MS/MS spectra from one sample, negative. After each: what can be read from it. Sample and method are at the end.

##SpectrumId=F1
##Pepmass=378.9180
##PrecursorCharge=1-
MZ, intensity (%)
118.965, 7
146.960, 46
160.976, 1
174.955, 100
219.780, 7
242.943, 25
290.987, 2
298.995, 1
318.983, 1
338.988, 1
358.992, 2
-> Reads as inorganic or metal-containing ion. Confidence 0.80. Retention 468 s. Collision energy 40.

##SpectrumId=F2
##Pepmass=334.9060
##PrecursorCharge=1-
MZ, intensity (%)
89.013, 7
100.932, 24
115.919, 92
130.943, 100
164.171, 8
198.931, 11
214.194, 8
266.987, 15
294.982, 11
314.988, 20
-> Reads as inorganic or metal-containing ion. Confidence 0.80. Retention 468 s. Collision energy 40.

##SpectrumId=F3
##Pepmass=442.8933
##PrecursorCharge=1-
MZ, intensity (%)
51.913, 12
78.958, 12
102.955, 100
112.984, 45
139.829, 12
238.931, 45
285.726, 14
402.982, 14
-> Reads as inorganic or metal-containing ion. Confidence 0.80. Retention 469 s. Collision energy 40.

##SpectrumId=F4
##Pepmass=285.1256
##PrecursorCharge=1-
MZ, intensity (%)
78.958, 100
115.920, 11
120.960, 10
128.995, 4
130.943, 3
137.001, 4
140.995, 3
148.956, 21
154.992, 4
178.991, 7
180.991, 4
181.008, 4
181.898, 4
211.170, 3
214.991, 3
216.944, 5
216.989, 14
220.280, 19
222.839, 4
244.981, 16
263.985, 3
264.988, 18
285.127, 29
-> C14H22O4P-; most likely C14H23O4P as [M-H]-. No structure assigned. Class: Organic phosphoric acids and derivatives. A better scan would help confirm this. Confidence 0.71. The spectrum may be mixed. Retention 469 s. Collision energy 40.
Candidates for C14H23O4P [M-H]-, with the chance of each: (4-octylphenyl) dihydrogen phosphate, CCCCCCCCc1ccc(OP(=O)(O)O)cc1, p=0.07; (2,4-ditert-butylphenyl) dihydrogen phosphate, CC(C)(C)c1ccc(OP(=O)(O)O)c(C(C)(C)C)c1, p=0.05; none of these, p=0.88
Annotated peaks: 78.958 = O3P-; 285.127 = C14H22O4P- precursor

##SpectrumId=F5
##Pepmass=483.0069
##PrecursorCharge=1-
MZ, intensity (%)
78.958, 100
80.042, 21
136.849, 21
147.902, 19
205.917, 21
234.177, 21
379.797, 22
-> Reads as inorganic or metal-containing ion. Confidence 0.65. The spectrum may be mixed. Retention 469 s. Collision energy 40.

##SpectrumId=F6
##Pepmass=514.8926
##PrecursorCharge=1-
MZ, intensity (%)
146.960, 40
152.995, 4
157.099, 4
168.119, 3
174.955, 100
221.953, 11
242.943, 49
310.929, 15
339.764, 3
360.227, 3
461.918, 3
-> Reads as inorganic or metal-containing ion. A better scan would help confirm this. Confidence 0.78. Retention 469 s. Collision energy 40.

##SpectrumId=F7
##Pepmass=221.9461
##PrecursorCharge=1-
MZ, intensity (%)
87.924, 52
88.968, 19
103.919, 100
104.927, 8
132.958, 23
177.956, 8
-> Reads as inorganic or metal-containing ion. Confidence 0.80. Retention 469 s. Collision energy 40.

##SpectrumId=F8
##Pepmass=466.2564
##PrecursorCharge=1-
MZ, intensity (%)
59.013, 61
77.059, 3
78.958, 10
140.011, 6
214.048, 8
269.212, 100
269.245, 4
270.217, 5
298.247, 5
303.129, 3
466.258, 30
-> A weak lead: PE 16:0, C21H42NO8P, [M-H]-. Confidence 0.94. Retention 469 s. Collision energy 40.
Annotated peaks: 59.013 = C2H3O2-; 78.958 = O3P-; 140.011 = C2H7NO4P-; 269.212 = C16H29O3-; 466.258 = C21H41NO8P- precursor

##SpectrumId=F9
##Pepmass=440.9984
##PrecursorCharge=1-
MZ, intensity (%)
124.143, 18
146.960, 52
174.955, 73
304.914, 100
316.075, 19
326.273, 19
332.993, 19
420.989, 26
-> Reads as inorganic or metal-containing ion. A better scan would help confirm this. Confidence 0.78. The spectrum may be mixed. Retention 469 s. Collision energy 40.

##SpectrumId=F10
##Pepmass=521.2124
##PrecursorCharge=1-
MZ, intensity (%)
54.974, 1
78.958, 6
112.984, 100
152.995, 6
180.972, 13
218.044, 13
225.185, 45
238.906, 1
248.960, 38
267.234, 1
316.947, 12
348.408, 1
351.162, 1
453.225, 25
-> Probably LPG 14:1, C20H39O9P, as [M-H+HCOONa]-. Another ion of the same compound would help confirm this. Confidence 0.75. The spectrum may be mixed. Retention 470 s. Collision energy 40.
Annotated peaks: 78.958 = O3P-; 112.984 = C2H2NaO4-; 225.185 = C14H25O2-

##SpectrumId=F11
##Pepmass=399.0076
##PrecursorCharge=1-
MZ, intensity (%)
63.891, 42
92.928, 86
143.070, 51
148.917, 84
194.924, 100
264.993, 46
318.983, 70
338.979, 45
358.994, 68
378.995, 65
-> Reads as inorganic or metal-containing ion. Confidence 0.65. The spectrum may be mixed. Retention 470 s. Collision energy 40.

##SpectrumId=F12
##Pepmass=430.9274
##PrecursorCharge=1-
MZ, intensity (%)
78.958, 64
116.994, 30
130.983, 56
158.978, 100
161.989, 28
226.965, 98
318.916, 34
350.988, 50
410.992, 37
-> Reads as inorganic or metal-containing ion. Confidence 0.80. The spectrum may be mixed. Retention 471 s. Collision energy 40.

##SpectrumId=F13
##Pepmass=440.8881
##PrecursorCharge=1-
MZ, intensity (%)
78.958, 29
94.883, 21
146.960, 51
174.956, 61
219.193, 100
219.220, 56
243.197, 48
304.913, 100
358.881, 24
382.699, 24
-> Reads as inorganic or metal-containing ion. Confidence 0.65. The spectrum may be mixed. Retention 471 s. Collision energy 40.

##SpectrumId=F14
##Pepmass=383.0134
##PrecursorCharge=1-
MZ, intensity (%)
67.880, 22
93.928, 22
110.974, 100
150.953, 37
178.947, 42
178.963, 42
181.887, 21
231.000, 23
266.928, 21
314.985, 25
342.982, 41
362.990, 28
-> Reads as inorganic or metal-containing ion. Confidence 0.80. The spectrum may be mixed. Retention 471 s. Collision energy 40.

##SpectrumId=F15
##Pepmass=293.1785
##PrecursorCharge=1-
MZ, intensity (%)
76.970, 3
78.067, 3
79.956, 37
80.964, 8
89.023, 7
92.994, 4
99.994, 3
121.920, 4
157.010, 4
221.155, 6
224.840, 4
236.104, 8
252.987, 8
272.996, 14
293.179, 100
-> C14H29O4S-; most likely C14H30O4S as [M-H]-. No structure assigned. Confidence 0.76. The spectrum may be mixed. Retention 471 s. Collision energy 40.
Candidates for C14H30O4S [M-H]-, with the chance of each: sodium-tetradecyl-sulfate, CCCCC(CC)CCC(CC(C)C)OS(=O)(=O)O, p=0.20; 1-hydroxytetradecane-1-sulfonic acid, CCCCCCCCCCCCCC(O)S(=O)(=O)O, p=0.05; 13-hydroxytetradecane-2-sulfonic acid, CC(O)CCCCCCCCCCC(C)S(=O)(=O)O, p=0.04; Myristyl sulfate, CCCCCCCCCCCCCCOS(=O)(=O)O, p=0.04; none of these, p=0.67
Annotated peaks: 76.970 = CHO2S-; 80.964 = HO3S-; 89.023 = C3H5O3-; 221.155 = C14H21O2- (loss of H8O2S); 293.179 = C14H29O4S- precursor

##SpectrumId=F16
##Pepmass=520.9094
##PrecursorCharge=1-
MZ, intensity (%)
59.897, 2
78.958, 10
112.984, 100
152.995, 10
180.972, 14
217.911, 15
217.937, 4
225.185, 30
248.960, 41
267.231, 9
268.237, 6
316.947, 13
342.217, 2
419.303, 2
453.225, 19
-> Reads as inorganic or metal-containing ion. Confidence 0.80. Retention 471 s. Collision energy 40.

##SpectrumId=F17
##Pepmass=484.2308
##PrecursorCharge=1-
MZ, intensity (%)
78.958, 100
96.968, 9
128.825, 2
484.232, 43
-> Ion formula probably C20H39NO10P-. Confidence 0.64. Retention 472 s. Collision energy 40.
Annotated peaks: 78.958 = O3P-; 96.968 = H2O4P-; 484.232 = C20H39NO10P- precursor

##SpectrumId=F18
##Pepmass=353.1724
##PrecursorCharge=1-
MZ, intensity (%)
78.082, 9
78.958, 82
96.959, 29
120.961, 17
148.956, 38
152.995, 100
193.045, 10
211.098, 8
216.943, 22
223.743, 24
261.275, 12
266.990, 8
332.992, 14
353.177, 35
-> A weak lead: LPA 12:0, C15H31O7P, [M-H]-. Confidence 0.60. The spectrum may be mixed. Retention 472 s. Collision energy 40.
Annotated peaks: 78.958 = O3P-; 152.995 = C3H6O5P-

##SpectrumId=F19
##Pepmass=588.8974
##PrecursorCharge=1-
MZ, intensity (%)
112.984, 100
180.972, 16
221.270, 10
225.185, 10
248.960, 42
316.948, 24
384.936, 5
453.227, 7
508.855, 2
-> Reads as inorganic or metal-containing ion. Confidence 0.80. Retention 472 s. Collision energy 40.

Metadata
Species: Edwardsiella tarda
MS platform: Agilent 6470A
Preparation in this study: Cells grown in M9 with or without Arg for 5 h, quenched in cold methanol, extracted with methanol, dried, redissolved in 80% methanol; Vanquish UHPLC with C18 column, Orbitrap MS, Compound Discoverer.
Medium: M9 minimal medium
Material: Bacterial cells
Strain: ATCC 15947
Time: 5 h
Treatment: exogenous L-arginine
Data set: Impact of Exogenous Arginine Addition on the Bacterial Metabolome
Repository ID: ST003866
